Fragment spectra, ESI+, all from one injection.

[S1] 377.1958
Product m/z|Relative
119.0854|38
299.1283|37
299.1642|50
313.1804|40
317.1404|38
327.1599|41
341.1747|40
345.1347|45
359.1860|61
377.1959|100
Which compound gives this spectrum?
Likely formula C21H28O6 ([M+H]+, ion C21H29O6+). (p = 0.83). Retention time: 7.5 min.
Ranked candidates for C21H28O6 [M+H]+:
  picrasin B, COC1=C(C)C2CC(=O)OC3CC4C(C)CC(O)C(=O)C4(C)C(C1=O)C32C, p=0.26
  12alpha-Hydroxy-13,18-dehydroparain, C=C1C(O)C(O)C2C3(C)C(=O)C(OC)=CC(C)C3CC3OC(=O)CC1C32C, p=0.16
  none of these, p=0.58
Fragment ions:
  119.0854 C9H11+
  299.1283 C18H19O4+ (loss of C3H10O2)
  299.1642 C19H23O3+ (loss of C2H6O3)
  313.1804 C20H25O3+ (loss of CH2O2 + H2O)
  327.1599 C20H23O4+ (loss of CH6O2)
  341.1747 C21H25O4+ (loss of 2 H2O)
  359.1860 C21H27O5+ (loss of H2O)
  377.1959 precursor

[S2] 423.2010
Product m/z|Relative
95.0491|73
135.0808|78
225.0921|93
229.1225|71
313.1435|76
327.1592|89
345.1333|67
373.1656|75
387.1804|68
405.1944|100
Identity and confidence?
Ion formula probably C22H31O8+. (p = 0.90). Retention time: 6.9 min.
Fragment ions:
  95.0491 C6H7O+
  135.0808 C9H11O+
  225.0921 C15H13O2+
  229.1225 C15H17O2+
  313.1435 C19H21O4+
  327.1592 C20H23O4+ (loss of C2H8O4)
  345.1333 C19H21O6+ (loss of C3H10O2)
  373.1656 C21H25O6+ (loss of CH6O2)
  387.1804 C22H27O6+ (loss of 2 H2O)

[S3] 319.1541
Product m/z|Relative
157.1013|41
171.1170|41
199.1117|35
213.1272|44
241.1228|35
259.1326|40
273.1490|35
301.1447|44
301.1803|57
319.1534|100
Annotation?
Ion formula C18H23O5+; adduct and structure open. (p = 1.00). Retention time: 7.6 min.
Fragment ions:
  157.1013 C12H13+
  171.1170 C13H15+
  199.1117 C14H15O+
  213.1272 C15H17O+
  241.1228 C16H17O2+ (loss of C2H6O3)
  259.1326 C16H19O3+ (loss of C2H4O2)
  273.1490 C17H21O3+ (loss of CH2O2)
  319.1534 precursor

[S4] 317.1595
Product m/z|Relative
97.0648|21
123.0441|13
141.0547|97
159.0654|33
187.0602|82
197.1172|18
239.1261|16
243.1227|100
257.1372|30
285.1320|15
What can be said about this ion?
Likely formula C15H24O7 ([M+H]+, ion C15H25O7+). (p = 0.90). Retention time: 7.7 min.
Fragment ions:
  97.0648 C6H9O+
  123.0441 C7H7O2+
  141.0547 C7H9O3+
  159.0654 C7H11O4+
  187.0602 C8H11O5+
  197.1172 C11H17O3+
  243.1227 C12H19O5+ (loss of C3H6O2)

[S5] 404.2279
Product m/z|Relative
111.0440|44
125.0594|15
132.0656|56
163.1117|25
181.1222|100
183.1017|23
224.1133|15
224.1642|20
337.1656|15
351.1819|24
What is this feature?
Ion formula probably C19H34NO8+. This ion alone may not settle the call. (p = 0.63). Retention time: 7.5 min.
Fragment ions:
  111.0440 C6H7O2+
  125.0594 C7H9O2+
  132.0656 C5H10NO3+
  163.1117 C11H15O+
  181.1222 C11H17O2+
  183.1017 C10H15O3+
  224.1133 C8H18NO6+
  224.1642 C13H22NO2+
  337.1656 C18H25O6+ (loss of CH9NO2)

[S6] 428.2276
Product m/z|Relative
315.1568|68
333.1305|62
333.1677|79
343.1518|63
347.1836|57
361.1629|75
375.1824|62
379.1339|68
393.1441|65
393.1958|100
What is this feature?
Ion formula probably C21H34NO8+. This ion alone may not settle the call. Retention time: 7.0 min.

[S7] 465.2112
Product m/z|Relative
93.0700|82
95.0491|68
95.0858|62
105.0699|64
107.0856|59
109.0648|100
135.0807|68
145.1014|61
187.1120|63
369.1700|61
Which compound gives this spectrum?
Ion formula probably C24H33O9+. (p = 0.54). Retention time: 7.4 min.
Fragment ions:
  93.0700 C7H9+
  95.0491 C6H7O+
  95.0858 C7H11+
  105.0699 C8H9+
  107.0856 C8H11+
  109.0648 C7H9O+
  135.0807 C9H11O+
  145.1014 C11H13+
  187.1120 C13H15O+
  369.1700 C22H25O5+ (loss of C2H8O4)

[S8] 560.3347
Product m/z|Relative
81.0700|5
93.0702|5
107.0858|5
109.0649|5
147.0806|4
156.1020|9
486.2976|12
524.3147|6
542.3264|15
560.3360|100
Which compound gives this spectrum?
Precursor loses 2 H2O to 524.3147. Fragments with one fitting formula: 156.1020 C8H14NO2+, 109.0649 C7H9O+, 107.0858 C8H11+, 93.0702 C7H9+, 81.0700 C6H9+. Retention time: 7.9 min.

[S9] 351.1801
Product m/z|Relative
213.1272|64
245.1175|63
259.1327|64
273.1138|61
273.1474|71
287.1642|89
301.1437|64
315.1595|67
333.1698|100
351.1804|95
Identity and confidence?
Likely formula C19H26O6 ([M+H]+, ion C19H27O6+). (p = 0.72). Retention time: 7.0 min.
Fragment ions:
  213.1272 C15H17O+
  245.1175 C15H17O3+
  259.1327 C16H19O3+ (loss of C3H8O3)
  287.1642 C18H23O3+ (loss of CH2O2 + H2O)
  301.1437 C18H21O4+ (loss of CH6O2)
  315.1595 C19H23O4+ (loss of 2 H2O)
  333.1698 C19H25O5+ (loss of H2O)
  351.1804 precursor

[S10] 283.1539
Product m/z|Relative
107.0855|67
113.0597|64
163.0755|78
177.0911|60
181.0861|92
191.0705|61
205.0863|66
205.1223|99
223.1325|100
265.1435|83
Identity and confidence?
Ion formula C15H23O5+; adduct and structure open. A better scan would help confirm this. (p = 0.98). Retention time: 6.8 min.
Fragment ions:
  107.0855 C8H11+
  113.0597 C6H9O2+
  163.0755 C10H11O2+
  177.0911 C11H13O2+
  181.0861 C10H13O3+
  205.0863 C12H13O3+ (loss of C3H10O2)
  205.1223 C13H17O2+ (loss of C2H6O3)
  223.1325 C13H19O3+ (loss of C2H4O2)
  265.1435 C15H21O4+ (loss of H2O)

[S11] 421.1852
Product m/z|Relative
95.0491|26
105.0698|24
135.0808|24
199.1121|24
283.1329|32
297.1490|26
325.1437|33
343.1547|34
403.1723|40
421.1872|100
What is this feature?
Likely formula C22H28O8 ([M+H]+, ion C22H29O8+). (p = 0.89). Retention time: 7.1 min.
Fragment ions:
  95.0491 C6H7O+
  105.0698 C8H9+
  135.0808 C9H11O+
  199.1121 C14H15O+
  283.1329 C18H19O3+
  297.1490 C19H21O3+
  325.1437 C20H21O4+ (loss of C2H8O4)
  343.1547 C20H23O5+ (loss of C2H6O3)
  421.1872 precursor

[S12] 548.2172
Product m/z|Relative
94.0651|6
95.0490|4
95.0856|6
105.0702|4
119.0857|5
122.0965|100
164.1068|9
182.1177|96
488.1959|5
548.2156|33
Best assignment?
Ion formula probably C33H30N3O5+. This ion alone may not settle the call. (p = 0.51). Retention time: 7.9 min.
Fragment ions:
  94.0651 C6H8N+
  95.0490 C6H7O+
  95.0856 C7H11+
  105.0702 C8H9+
  119.0857 C9H11+
  122.0965 C8H12N+
  164.1068 C10H14NO+
  182.1177 C10H16NO2+
  488.1959 C31H26N3O3+ (loss of C2H4O2)
  548.2156 precursor

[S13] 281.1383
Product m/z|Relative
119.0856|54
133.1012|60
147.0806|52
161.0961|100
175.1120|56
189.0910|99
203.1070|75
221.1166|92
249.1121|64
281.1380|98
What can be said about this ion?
Likely formula C15H20O5 ([M+H]+, ion C15H21O5+). (p = 0.85). Retention time: 7.6 min.
Fragment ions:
  119.0856 C9H11+
  133.1012 C10H13+
  147.0806 C10H11O+
  161.0961 C11H13O+
  175.1120 C12H15O+
  189.0910 C12H13O2+ (loss of C3H8O3)
  203.1070 C13H15O2+ (loss of C2H6O3)
  221.1166 C13H17O3+ (loss of C2H4O2)
  249.1121 C14H17O4+ (loss of CH4O)
  281.1380 precursor

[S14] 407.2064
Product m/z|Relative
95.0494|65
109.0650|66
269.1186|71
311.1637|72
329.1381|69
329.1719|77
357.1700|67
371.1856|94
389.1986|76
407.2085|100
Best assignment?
Likely formula C22H30O7 ([M+H]+, ion C22H31O7+). (p = 0.83). Retention time: 7.5 min.
Ranked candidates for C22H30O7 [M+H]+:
  COC1=C(C)C2(O)CC(=O)OC3CC4C(C)CC(O)C(=O)C4(C)C(C)(C1=O)C32C, p=0.06
  Picrasin E, COC1=CC(C)C2CC3OC(=O)CC4(O)C(C)C5OCOC5C(C2(C)C1=O)C34C, p=0.04
  none of these, p=0.90
Fragment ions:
  95.0494 C6H7O+
  109.0650 C7H9O+
  311.1637 C20H23O3+ (loss of C2H8O4)
  329.1381 C19H21O5+ (loss of C3H10O2)
  357.1700 C21H25O5+ (loss of CH6O2)
  371.1856 C22H27O5+ (loss of 2 H2O)
  407.2085 precursor

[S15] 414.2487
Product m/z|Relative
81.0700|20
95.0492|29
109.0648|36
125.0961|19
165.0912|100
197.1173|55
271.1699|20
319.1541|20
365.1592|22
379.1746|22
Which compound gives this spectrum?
Likely formula C21H35NO7 ([M+H]+, ion C21H36NO7+). (p = 0.87). Retention time: 7.8 min.
Fragment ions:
  81.0700 C6H9+
  95.0492 C6H7O+
  109.0648 C7H9O+
  125.0961 C8H13O+
  165.0912 C10H13O2+
  197.1173 C11H17O3+
  271.1699 C18H23O2+
  319.1541 C18H23O5+ (loss of C3H13NO2)

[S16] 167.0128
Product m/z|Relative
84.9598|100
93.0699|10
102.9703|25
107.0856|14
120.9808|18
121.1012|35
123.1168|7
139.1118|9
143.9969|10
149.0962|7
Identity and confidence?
Not annotated. Retention time: 7.4 min.

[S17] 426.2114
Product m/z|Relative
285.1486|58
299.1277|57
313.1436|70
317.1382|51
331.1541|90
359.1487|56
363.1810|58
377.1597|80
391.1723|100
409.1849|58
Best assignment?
Likely formula C21H28O8 ([M+NH4]+, ion C21H32NO8+). (p = 0.92). Retention time: 7.6 min.
Fragment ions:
  285.1486 C18H21O3+
  299.1277 C18H19O4+
  313.1436 C19H21O4+
  317.1382 C18H21O5+
  331.1541 C19H23O5+ (loss of C2H9NO3)
  359.1487 C20H23O6+ (loss of CH9NO2)
  363.1810 C20H27O6+ (loss of CH5NO2)
  377.1597 C20H25O7+ (loss of CH7NO)
  409.1849 C21H29O8+ (loss of NH3)

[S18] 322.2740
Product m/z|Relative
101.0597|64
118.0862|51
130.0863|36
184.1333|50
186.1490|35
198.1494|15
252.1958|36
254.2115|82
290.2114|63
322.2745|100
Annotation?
Likely formula C20H35NO2 ([M+H]+, ion C20H36NO2+). (p = 0.78). Retention time: 8.2 min.
Fragment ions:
  101.0597 C5H9O2+
  118.0862 C5H12NO2+
  130.0863 C6H12NO2+
  184.1333 C10H18NO2+
  186.1490 C10H20NO2+
  198.1494 C11H20NO2+
  252.1958 C15H26NO2+ (loss of C5H10)
  254.2115 C15H28NO2+ (loss of C5H8)
  322.2745 precursor

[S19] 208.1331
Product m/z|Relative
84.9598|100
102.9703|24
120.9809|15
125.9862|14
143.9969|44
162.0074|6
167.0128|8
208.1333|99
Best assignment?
Ion formula probably C12H18NO2+. Some main peaks are unassigned, so the spectrum may be mixed. Retention time: 8.1 min.

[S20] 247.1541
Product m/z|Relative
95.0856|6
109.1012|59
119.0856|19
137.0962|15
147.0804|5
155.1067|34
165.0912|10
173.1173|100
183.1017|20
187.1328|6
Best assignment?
Tentatively dimethyl 2-hydroxydecanedioate, COC(=O)CCCCCCCC(O)C(=O)OC or a related isomer (C12H22O5, [M+H]+). (p = 0.51). Retention time: 7.7 min.
Ranked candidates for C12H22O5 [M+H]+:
  dimethyl 2-hydroxydecanedioate, COC(=O)CCCCCCCC(O)C(=O)OC, p=0.35
  none of these, p=0.65
Fragment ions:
  95.0856 C7H11+
  109.1012 C8H13+
  119.0856 C9H11+
  137.0962 C9H13O+
  147.0804 C10H11O+
  155.1067 C9H15O2+ (loss of C3H8O3)
  165.0912 C10H13O2+ (loss of C2H10O3)
  173.1173 C9H17O3+ (loss of C3H6O2)
  183.1017 C10H15O3+ (loss of C2H8O2)
  187.1328 C10H19O3+ (loss of C2H4O2)

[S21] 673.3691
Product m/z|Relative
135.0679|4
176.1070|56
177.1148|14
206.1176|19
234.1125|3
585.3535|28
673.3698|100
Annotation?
Ranked ion formulas (unconfirmed): C36H53N2O10+ (score 0.27, explains 97%). Retention time: 6.9 min.

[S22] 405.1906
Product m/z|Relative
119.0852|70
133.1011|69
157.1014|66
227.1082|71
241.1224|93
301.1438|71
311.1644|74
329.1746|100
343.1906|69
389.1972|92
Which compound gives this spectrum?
Likely formula C22H28O7 ([M+H]+, ion C22H29O7+). (p = 0.82). Retention time: 8.0 min.
Fragment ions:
  119.0852 C9H11+
  133.1011 C10H13+
  157.1014 C12H13+
  241.1224 C16H17O2+
  301.1438 C18H21O4+
  311.1644 C20H23O3+ (loss of C2H6O4)
  329.1746 C20H25O4+ (loss of C2H4O3)
  343.1906 C21H27O4+ (loss of CH2O3)

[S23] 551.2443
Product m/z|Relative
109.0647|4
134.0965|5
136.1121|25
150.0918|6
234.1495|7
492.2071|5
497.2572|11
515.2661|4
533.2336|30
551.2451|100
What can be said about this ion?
Precursor loses H2O to 533.2336. Fragments with one fitting formula: 150.0918 C9H12NO+, 136.1121 C9H14N+, 134.0965 C9H12N+, 109.0647 C7H9O+. Retention time: 7.6 min.

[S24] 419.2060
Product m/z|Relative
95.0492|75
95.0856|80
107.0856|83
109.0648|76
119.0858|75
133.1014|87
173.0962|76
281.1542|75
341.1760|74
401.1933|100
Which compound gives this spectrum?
Ion formula probably C23H31O7+. (p = 0.79). Retention time: 8.0 min.
Fragment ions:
  95.0492 C6H7O+
  95.0856 C7H11+
  107.0856 C8H11+
  109.0648 C7H9O+
  119.0858 C9H11+
  133.1014 C10H13+
  173.0962 C12H13O+
  281.1542 C19H21O2+
  341.1760 C21H25O4+ (loss of C2H6O3)

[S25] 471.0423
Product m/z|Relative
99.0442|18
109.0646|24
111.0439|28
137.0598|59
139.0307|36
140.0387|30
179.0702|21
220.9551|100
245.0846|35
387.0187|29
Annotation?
Fragments with one fitting formula: 137.0598 C8H9O2+, 111.0439 C6H7O2+, 109.0646 C7H9O+, 99.0442 C5H7O2+. Retention time: 7.1 min.

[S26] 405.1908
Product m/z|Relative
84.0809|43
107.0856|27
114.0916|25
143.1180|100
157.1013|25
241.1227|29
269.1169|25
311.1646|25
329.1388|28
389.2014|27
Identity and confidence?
Fragments with one fitting formula: 157.1013 C12H13+, 143.1180 C7H15N2O+, 114.0916 C6H12NO+, 107.0856 C8H11+, 84.0809 C5H10N+. Possible markers: 84.0809 (lysine or pipecolate immonium). Retention time: 7.3 min.

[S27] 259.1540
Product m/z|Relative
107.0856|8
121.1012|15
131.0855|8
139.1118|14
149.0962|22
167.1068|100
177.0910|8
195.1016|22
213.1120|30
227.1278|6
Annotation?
Tentatively dimethyl 4-oxoundecanedioate, COC(=O)CCCCCCC(=O)CCC(=O)OC or a related isomer (C13H22O5, [M+H]+). (p = 0.51). Retention time: 8.2 min.
Ranked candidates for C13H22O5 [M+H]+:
  dimethyl 4-oxoundecanedioate, COC(=O)CCCCCCC(=O)CCC(=O)OC, p=0.14
  none of these, p=0.86
Fragment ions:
  107.0856 C8H11+
  121.1012 C9H13+
  131.0855 C10H11+
  139.1118 C9H15O+
  149.0962 C10H13O+
  167.1068 C10H15O2+ (loss of C3H8O3)
  177.0910 C11H13O2+ (loss of C2H10O3)
  195.1016 C11H15O3+ (loss of C2H8O2)
  213.1120 C11H17O4+ (loss of C2H6O)
  227.1278 C12H19O4+ (loss of CH4O)

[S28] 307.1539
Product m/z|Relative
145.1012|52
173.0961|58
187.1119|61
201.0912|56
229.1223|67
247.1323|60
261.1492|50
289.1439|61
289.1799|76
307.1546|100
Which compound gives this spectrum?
Ion formula C17H23O5+; adduct and structure open. (p = 1.00). Retention time: 7.4 min.
Fragment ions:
  145.1012 C11H13+
  173.0961 C12H13O+
  187.1119 C13H15O+
  201.0912 C13H13O2+
  229.1223 C15H17O2+ (loss of C2H6O3)
  247.1323 C15H19O3+ (loss of C2H4O2)
  261.1492 C16H21O3+ (loss of CH2O2)
  289.1439 C17H21O4+ (loss of H2O)
  307.1546 precursor

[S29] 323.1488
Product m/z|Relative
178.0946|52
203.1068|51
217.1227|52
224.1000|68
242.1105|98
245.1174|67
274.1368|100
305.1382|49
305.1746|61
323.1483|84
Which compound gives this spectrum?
Ion formula C17H23O6+; adduct and structure open. A better scan would help confirm this. (p = 0.97). Retention time: 7.1 min.
Fragment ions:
  203.1068 C13H15O2+
  217.1227 C14H17O2+
  245.1174 C15H17O3+ (loss of C2H6O3)
  305.1382 C17H21O5+ (loss of H2O)
  323.1483 precursor

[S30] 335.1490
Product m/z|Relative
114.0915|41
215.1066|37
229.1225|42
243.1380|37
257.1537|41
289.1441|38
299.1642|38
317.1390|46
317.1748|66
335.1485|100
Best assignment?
Ion formula probably C18H23O6+. (p = 0.60). Retention time: 6.7 min.
Fragment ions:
  215.1066 C14H15O2+
  229.1225 C15H17O2+
  243.1380 C16H19O2+ (loss of C2H4O4)
  257.1537 C17H21O2+ (loss of CH2O4)
  289.1441 C17H21O4+ (loss of CH2O2)
  317.1390 C18H21O5+ (loss of H2O)
  335.1485 precursor

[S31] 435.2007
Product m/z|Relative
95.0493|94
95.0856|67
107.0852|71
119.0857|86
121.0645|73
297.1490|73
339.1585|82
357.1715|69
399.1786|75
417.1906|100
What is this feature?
Ion formula probably C23H31O8+. (p = 0.81). Retention time: 7.0 min.
Fragment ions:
  95.0493 C6H7O+
  95.0856 C7H11+
  107.0852 C8H11+
  119.0857 C9H11+
  121.0645 C8H9O+
  297.1490 C19H21O3+
  339.1585 C21H23O4+ (loss of C2H8O4)
  417.1906 C23H29O7+ (loss of H2O)

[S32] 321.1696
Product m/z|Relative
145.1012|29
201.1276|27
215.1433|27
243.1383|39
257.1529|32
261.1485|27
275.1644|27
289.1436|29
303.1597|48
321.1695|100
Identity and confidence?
Likely formula C18H24O5 ([M+H]+, ion C18H25O5+). (p = 0.88). Retention time: 7.9 min.
Fragment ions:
  145.1012 C11H13+
  201.1276 C14H17O+
  215.1433 C15H19O+
  243.1383 C16H19O2+ (loss of C2H6O3)
  257.1529 C17H21O2+ (loss of CH2O2 + H2O)
  261.1485 C16H21O3+ (loss of C2H4O2)
  275.1644 C17H23O3+ (loss of CH2O2)
  289.1436 C17H21O4+ (loss of CH4O)
  303.1597 C18H23O4+ (loss of H2O)
  321.1695 precursor

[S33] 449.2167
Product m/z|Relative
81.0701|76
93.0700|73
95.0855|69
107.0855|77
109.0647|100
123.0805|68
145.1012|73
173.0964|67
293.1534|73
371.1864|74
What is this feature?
Likely formula C24H32O8 ([M+H]+, ion C24H33O8+). (p = 0.83). Retention time: 7.9 min.
Fragment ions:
  81.0701 C6H9+
  93.0700 C7H9+
  95.0855 C7H11+
  107.0855 C8H11+
  109.0647 C7H9O+
  123.0805 C8H11O+
  145.1012 C11H13+
  173.0964 C12H13O+
  371.1864 C22H27O5+ (loss of C2H6O3)

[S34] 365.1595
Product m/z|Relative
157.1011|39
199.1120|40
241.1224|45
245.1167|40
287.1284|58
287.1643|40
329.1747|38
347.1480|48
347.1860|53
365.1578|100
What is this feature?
Likely formula C19H24O7 ([M+H]+, ion C19H25O7+). (p = 0.88). Retention time: 7.0 min.
Fragment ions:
  157.1011 C12H13+
  199.1120 C14H15O+
  241.1224 C16H17O2+
  245.1167 C15H17O3+
  287.1284 C17H19O4+ (loss of C2H6O3)
  287.1643 C18H23O3+ (loss of CH2O4)
  347.1480 C19H23O6+ (loss of H2O)
  365.1578 precursor

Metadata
Source given for the study: environmental samples
Acquired on: Q Exactive
Sample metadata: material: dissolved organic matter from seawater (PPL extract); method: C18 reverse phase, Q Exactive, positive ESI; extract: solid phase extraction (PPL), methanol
Title: Lab ETNP 2017 and 2018
MassIVE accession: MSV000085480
